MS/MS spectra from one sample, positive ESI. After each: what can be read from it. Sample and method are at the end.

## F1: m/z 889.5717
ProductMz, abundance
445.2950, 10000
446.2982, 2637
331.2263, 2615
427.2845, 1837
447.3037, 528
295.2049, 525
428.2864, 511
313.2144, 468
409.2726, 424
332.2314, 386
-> Best ion formula, uncertain: C54H81O10+. Elutes at 4.6 min.
Annotated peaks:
  m/z 295.2049 C21H27O+
  m/z 313.2144 C21H29O2+
  m/z 331.2263 C21H31O3+
  m/z 409.2726 C27H37O3+
  m/z 427.2845 C27H39O4+
  m/z 445.2950 C27H41O5+

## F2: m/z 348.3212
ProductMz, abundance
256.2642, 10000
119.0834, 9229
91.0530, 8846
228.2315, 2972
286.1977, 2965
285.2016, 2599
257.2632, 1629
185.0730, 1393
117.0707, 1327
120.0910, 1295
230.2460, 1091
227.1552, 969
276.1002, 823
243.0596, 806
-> Best ion formula, uncertain: C23H42NO+. Elutes at 3.8 min.
Annotated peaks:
  m/z 91.0530 C7H7+
  m/z 117.0707 C9H9+
  m/z 228.2315 C14H30NO+ (loss of C9H12)
  m/z 230.2460 C14H32NO+ (loss of C9H10)
  m/z 256.2642 C16H34NO+ (loss of C7H8)

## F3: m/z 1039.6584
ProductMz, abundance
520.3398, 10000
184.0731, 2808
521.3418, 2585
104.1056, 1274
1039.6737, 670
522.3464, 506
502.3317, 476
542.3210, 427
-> Best ion formula, uncertain: C52H101N2O14P2+. Much of the strong signal is not assigned to this ion. Elutes at 5.3 min.

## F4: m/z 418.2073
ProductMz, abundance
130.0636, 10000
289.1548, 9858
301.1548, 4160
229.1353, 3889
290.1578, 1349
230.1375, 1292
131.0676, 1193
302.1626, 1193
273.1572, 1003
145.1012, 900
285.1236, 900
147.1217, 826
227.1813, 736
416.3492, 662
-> Likely formula C25H27N3O3 ([M+H]+, ion C25H28N3O3+). Elutes at 3.9 min.
Annotated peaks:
  m/z 130.0636 C9H8N+
  m/z 145.1012 C11H13+
  m/z 227.1813 C17H23+ (loss of C8H5N3O3)
  m/z 229.1353 C14H17N2O+ (loss of C11H11NO2)
  m/z 273.1572 C16H21N2O2+ (loss of C9H7NO)
  m/z 285.1236 C16H17N2O3+ (loss of C9H11N)
  m/z 289.1548 C16H21N2O3+ (loss of C9H7N)
  m/z 301.1548 C17H21N2O3+ (loss of C8H7N)

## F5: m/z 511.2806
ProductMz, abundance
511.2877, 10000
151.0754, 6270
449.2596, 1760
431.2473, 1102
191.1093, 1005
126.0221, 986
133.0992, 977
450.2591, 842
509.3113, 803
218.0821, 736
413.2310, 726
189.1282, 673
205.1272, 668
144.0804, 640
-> Best ion formula, uncertain: C29H44KO5+. Another ion of the same compound would help confirm this. Elutes at 4.8 min.

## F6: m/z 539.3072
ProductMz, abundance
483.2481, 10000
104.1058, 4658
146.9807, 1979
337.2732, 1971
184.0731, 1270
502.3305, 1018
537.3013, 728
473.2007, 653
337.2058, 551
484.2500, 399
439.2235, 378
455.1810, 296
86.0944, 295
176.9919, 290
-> Best ion formula, uncertain: C24H48N2O9P+. Another ion of the same compound would help confirm this. Elutes at 5.3 min.
Annotated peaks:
  m/z 104.1058 C5H14NO+
  m/z 184.0731 C5H15NO4P+
  m/z 483.2481 C20H40N2O9P+ (loss of C4H8)

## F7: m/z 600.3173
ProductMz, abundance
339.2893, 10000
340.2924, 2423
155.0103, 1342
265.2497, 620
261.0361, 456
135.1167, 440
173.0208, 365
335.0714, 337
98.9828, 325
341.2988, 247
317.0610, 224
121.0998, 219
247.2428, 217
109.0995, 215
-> Tentatively the lipid LPI 18:1 (C27H51O12P, [M+H]+). The selected precursor is its M+1 isotope peak. Elutes at 5.4 min.

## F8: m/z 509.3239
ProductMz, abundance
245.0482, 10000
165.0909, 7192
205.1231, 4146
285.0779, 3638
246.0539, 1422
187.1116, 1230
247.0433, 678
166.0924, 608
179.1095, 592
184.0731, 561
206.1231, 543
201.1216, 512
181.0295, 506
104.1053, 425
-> Likely formula C29H48O5S ([M+H]+, ion C29H49O5S+). Elutes at 7.8 min.
Annotated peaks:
  m/z 165.0909 C10H13O2+
  m/z 179.1095 C8H19O2S+
  m/z 187.1116 C13H15O+
  m/z 245.0482 C10H13O5S+
  m/z 247.0433 C13H11O3S+
  m/z 285.0779 C13H17O5S+
Possible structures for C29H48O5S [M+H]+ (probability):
  0.10 Cc1c(C)c2c(c(C)c1OS(=O)(=O)O)CCC(C)(C=CCC(C)CCCC(C)CCCC(C)C)O2 (in silico)
  0.90 other

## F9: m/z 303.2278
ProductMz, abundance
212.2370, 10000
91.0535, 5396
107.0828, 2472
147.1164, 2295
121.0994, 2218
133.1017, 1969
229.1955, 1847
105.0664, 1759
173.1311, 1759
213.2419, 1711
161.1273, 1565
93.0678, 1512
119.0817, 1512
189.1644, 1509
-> The ion is C20H31O2+. Much of the strong signal is not assigned to this ion. Elutes at 5.8 min.

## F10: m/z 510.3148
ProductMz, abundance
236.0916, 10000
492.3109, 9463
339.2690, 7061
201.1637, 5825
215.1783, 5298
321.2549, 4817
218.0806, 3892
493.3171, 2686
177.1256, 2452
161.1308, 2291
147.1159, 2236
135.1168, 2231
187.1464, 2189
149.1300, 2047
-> Best ion formula, uncertain: C31H44NO5+. Elutes at 4.4 min.
Annotated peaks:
  m/z 135.1168 C10H15+
  m/z 147.1159 C11H15+
  m/z 161.1308 C12H17+
  m/z 177.1256 C12H17O+
  m/z 187.1464 C14H19+
  m/z 201.1637 C15H21+
  m/z 215.1783 C16H23+
  m/z 218.0806 C12H12NO3+
  m/z 236.0916 C12H14NO4+
  m/z 321.2549 C24H33+ (loss of C7H11NO5)
  m/z 339.2690 C24H35O+ (loss of C7H9NO4)
  m/z 492.3109 C31H42NO4+ (loss of H2O)
Possible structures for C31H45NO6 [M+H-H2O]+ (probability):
  0.20 CC(CCC(=O)Nc1ccc(O)c(C(=O)O)c1)C1CCC2C3CCC4CC(O)CCC4(C)C3CC(O)C12C (in silico)
  0.80 other

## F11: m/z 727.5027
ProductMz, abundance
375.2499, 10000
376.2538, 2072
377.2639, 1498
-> Best ion formula, uncertain: C42H72NaO8+. Elutes at 8.2 min.

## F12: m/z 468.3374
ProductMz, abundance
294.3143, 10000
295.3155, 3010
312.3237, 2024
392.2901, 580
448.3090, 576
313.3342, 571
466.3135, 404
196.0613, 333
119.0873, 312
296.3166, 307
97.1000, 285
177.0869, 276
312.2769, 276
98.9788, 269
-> Tentatively the lipid LPE O-18:1 (C23H48NO6P, [M+H]+). The selected precursor is its M+2 isotope peak. Elutes at 7.3 min.

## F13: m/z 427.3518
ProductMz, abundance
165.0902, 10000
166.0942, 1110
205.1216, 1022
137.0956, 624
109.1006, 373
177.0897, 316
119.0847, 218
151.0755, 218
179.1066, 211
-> Likely formula C29H46O2 ([M+H]+, ion C29H47O2+). Likely class: Prenol lipids. Elutes at 7.4 min.
Annotated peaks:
  m/z 137.0956 C9H13O+
  m/z 165.0902 C10H13O2+
  m/z 205.1216 C13H17O2+
Possible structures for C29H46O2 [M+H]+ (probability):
  0.30 CC(C)=CCCC(C)=CCCC(C)CCCC1(C)CCc2c(C)c(O)c(C)c(C)c2O1
  0.08 CC(C)=CCCC(C)=CCCC(C)=CCCC(C)CCc1c(C)c(O)c(C)c(C)c1O
  0.62 other

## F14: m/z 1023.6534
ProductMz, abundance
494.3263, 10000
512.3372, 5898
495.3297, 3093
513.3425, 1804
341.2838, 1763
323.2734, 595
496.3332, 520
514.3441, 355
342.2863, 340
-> Best ion formula, uncertain: C62H91N2O10+. Likely class: Steroids and steroid derivatives. Elutes at 6.7 min.
Annotated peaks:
  m/z 323.2734 C24H35+
  m/z 341.2838 C24H37O+
Possible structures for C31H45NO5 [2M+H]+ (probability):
  0.19 CC(CCC(=O)Nc1ccc(O)c(C(=O)O)c1)C1CCC2C3CCC4CC(O)CCC4(C)C3CCC12C (in silico)
  0.81 other

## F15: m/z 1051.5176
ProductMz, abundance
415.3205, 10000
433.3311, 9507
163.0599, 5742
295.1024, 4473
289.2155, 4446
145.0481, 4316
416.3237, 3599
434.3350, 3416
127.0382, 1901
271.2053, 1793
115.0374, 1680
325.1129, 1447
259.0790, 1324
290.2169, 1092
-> Tentatively Gitonin, CC1CCC2(OC1)OC1CC3C4CCC5CC(OC6OC(CO)C(OC7OC(CO)C(O)C(OC8OCC(O)C(O)C8O)C7OC7OC(CO)C(O)C(O)C7O)C(O)C6O)C(O)CC5(C)C4CCC3(C)C1C2C or a related isomer (C50H82O23, [M+H]+). Elutes at 4.0 min.
Annotated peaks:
  m/z 115.0374 C5H7O3+
  m/z 127.0382 C6H7O3+
  m/z 145.0481 C6H9O4+
  m/z 163.0599 C6H11O5+
  m/z 259.0790 C11H15O7+
  m/z 271.2053 C19H27O+
  m/z 289.2155 C19H29O2+
  m/z 295.1024 C11H19O9+
  m/z 325.1129 C12H21O10+
  m/z 415.3205 C27H43O3+
  m/z 433.3311 C27H45O4+

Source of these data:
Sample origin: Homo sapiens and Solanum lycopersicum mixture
Instrument: maXis
Study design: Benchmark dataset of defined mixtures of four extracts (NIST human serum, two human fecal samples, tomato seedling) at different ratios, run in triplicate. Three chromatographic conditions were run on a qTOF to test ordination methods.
Sample: extract: 70/30 methanol/water, SPE Oasis HLB; material: mixture of human serum (NIST SRM 1950), human fecal extracts and tomato seedling extract; serum percent: 0
Dataset: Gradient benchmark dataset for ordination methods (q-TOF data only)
